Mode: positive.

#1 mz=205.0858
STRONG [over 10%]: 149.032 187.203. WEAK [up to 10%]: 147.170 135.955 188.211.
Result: Ion formula probably C12H13O3+. Much of the strong signal is not assigned to this ion. tR 31.7 min.

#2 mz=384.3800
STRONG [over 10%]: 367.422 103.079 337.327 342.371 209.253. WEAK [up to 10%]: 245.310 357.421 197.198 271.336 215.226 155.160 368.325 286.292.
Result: Ion formula probably C24H50NO2+. A better scan would help confirm this. Much of the strong signal is not assigned to this ion. tR 31.7 min.

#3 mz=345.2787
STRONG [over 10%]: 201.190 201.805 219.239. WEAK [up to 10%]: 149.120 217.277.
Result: Ion formula probably C23H37O2+. A better scan would help confirm this. Much of the strong signal is not assigned to this ion. tR 31.8 min.

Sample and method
Organism or sample type: Homo sapiens
Acquired on: LTQ Orbitrap Velos
Run details: method: lipidomics LC-MS/MS positive mode, HSS T3 column, LTQ Orbitrap Velos; material: primary human airway epithelial cells; treatment: icMERS-CoV infection; time: 48 h
Study: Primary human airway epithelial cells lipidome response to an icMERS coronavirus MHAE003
